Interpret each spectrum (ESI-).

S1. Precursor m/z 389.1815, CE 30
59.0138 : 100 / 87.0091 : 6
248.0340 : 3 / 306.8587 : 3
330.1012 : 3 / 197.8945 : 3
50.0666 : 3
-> Best ion formula, uncertain: C18H29O9-. Estimated probability 0.80. The spectrum may be mixed. tR 952 s.
Peaks: 59.0138 C2H3O2- | 87.0091 C3H3O3-

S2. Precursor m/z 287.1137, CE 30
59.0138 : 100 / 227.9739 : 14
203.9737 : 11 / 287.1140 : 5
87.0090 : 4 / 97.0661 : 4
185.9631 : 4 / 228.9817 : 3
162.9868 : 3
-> Best ion formula, uncertain: C13H19O7-. Estimated probability 0.56. The spectrum may be mixed. tR 953 s.
Peaks: 59.0138 C2H3O2- | 87.0090 C3H3O3- | 97.0661 C6H9O- | 287.1140 precursor

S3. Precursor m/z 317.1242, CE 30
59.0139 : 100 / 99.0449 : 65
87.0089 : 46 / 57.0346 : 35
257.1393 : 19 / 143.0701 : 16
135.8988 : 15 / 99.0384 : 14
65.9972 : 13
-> Best ion formula, uncertain: C14H21O8-. Estimated probability 0.57. The spectrum may be mixed. tR 953 s.
Peaks: 57.0346 C3H5O- | 59.0139 C2H3O2- | 87.0089 C3H3O3- | 99.0449 C5H7O2-

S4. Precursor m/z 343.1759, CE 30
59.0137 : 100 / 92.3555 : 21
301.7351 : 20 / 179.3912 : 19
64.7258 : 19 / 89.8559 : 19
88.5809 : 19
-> Composition C17H27O7-; not identified further. A better scan would help confirm this. The spectrum may be mixed. tR 953 s.

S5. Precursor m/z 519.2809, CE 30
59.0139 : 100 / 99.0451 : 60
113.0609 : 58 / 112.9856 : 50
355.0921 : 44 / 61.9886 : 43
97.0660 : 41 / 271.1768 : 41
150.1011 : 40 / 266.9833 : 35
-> Best ion formula, uncertain: C25H43O11-. Another ion of the same compound would help confirm this. Estimated probability 0.65. The spectrum may be mixed. tR 953 s.
Peaks: 59.0139 C2H3O2- | 97.0660 C6H9O- | 99.0451 C5H7O2- | 113.0609 C6H9O2-

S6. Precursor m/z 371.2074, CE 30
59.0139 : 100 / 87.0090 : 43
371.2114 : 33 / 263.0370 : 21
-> Best ion formula, uncertain: C19H31O7-. Estimated probability 0.87. The spectrum may be mixed. tR 953 s.
Peaks: 59.0139 C2H3O2- | 87.0090 C3H3O3- | 371.2114 precursor

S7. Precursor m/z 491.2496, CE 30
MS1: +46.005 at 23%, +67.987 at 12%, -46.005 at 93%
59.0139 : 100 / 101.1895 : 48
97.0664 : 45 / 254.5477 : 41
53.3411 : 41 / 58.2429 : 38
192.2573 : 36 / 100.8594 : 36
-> Best ion formula, uncertain: C23H39O11-. Another ion of the same compound would help confirm this. Much of the strong signal is not assigned to this ion. tR 953 s.

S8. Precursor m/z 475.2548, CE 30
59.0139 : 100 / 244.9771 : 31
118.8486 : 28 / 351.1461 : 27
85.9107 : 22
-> Composition C23H39O10-; not identified further. A better scan would help confirm this. The spectrum may be mixed. tR 953 s.

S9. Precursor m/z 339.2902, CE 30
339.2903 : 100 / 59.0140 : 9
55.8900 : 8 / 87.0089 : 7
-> Best ion formula, uncertain: C21H39O3-. Estimated probability 0.77. The spectrum may be mixed. tR 954 s.
Peaks: 59.0140 C2H3O2- | 87.0089 C3H3O3- | 339.2903 precursor

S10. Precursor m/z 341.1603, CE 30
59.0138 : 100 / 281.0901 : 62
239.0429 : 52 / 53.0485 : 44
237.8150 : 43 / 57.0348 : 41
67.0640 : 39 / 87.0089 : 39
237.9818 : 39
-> Best ion formula, uncertain: C17H25O7-. The spectrum may be mixed. tR 954 s.

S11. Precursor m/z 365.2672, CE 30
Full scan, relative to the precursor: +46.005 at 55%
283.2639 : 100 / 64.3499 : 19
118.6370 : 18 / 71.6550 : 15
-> Best ion formula, uncertain: C20H38NaO4-. Another ion of the same compound would help confirm this. Estimated probability 0.66. tR 954 s.
Peaks: 283.2639 C18H35O2-

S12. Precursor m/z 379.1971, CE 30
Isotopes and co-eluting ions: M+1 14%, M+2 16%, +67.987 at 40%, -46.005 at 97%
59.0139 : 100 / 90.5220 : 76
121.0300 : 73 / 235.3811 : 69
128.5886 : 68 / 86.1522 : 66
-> Best ion formula, uncertain: C17H31O9-. A better scan would help confirm this. Much of the strong signal is not assigned to this ion. tR 954 s.

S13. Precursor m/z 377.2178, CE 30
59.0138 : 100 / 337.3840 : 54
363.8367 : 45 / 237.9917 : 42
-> Best ion formula, uncertain: C18H33O8-. Much of the strong signal is not assigned to this ion. The spectrum may be mixed. tR 955 s.

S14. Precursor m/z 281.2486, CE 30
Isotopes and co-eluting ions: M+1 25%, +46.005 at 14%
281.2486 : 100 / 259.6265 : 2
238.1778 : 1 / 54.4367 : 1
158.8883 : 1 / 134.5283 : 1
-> Best ion formula, uncertain: C18H33O2-. May be an in-source fragment. tR 955 s.

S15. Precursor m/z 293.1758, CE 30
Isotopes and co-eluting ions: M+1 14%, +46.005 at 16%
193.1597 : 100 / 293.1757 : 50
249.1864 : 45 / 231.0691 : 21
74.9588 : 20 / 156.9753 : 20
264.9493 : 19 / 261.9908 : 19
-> Best ion formula, uncertain: C17H25O4-. Estimated probability 0.83. tR 956 s.
Peaks: 193.1597 C13H21O- | 249.1864 C16H25O2- | 293.1757 precursor

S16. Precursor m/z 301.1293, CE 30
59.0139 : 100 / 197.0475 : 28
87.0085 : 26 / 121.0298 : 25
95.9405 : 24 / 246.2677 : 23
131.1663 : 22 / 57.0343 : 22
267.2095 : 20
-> Composition C14H21O7-; not identified further. A better scan would help confirm this. Estimated probability 0.96. The spectrum may be mixed. tR 956 s.
Peaks: 57.0343 C3H5O- | 59.0139 C2H3O2- | 87.0085 C3H3O3- | 121.0298 C7H5O2-

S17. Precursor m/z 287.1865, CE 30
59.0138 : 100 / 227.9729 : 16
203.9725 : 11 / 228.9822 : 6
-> Best ion formula, uncertain: C15H27O5-. Another ion of the same compound would help confirm this. Estimated probability 0.79. The spectrum may be mixed. tR 956 s.
Peaks: 59.0138 C2H3O2-

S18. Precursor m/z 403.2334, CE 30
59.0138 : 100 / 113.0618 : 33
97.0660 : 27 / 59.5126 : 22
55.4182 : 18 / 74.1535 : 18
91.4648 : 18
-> Composition C20H35O8-; not identified further. Estimated probability 0.98. The spectrum may be mixed. tR 956 s.
Peaks: 59.0138 C2H3O2- | 97.0660 C6H9O-

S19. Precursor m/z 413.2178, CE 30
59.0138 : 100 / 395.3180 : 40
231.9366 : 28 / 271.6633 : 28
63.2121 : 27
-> Best ion formula, uncertain: C21H33O8-. Much of the strong signal is not assigned to this ion. The spectrum may be mixed. tR 956 s.

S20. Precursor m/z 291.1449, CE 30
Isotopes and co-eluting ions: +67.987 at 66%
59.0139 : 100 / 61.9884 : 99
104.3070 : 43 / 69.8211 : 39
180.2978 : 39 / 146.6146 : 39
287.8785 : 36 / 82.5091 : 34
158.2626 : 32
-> Composition C13H23O7-; not identified further. Another ion of the same compound would help confirm this. Much of the strong signal is not assigned to this ion. tR 956 s.

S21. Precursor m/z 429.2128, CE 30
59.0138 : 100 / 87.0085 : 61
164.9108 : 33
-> Composition C21H33O9-; not identified further. A better scan would help confirm this. Estimated probability 0.97. The spectrum may be mixed. tR 956 s.
Peaks: 59.0138 C2H3O2- | 87.0085 C3H3O3-

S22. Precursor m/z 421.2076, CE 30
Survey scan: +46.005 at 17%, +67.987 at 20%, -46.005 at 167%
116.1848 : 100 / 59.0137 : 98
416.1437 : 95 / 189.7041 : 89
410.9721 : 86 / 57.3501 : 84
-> Best ion formula, uncertain: C19H33O10-. Much of the strong signal is not assigned to this ion. tR 956 s.

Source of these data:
Organism: Caenorhabditis elegans
Acquired on: Thermo Orbitrap ID-X Tribrid
Study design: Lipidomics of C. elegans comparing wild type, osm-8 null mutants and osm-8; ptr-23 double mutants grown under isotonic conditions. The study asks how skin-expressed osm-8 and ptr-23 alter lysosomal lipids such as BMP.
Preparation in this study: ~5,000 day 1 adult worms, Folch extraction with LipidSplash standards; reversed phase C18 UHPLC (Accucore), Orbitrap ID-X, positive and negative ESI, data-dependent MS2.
Material: whole worms (day 1 adults)
Method: negative mode lipidomics, C18
Medium: NGM plates with OP50, 51 mM NaCl
Time: day 1 adult
Genotype: osm-8(dr170) mutant
Title: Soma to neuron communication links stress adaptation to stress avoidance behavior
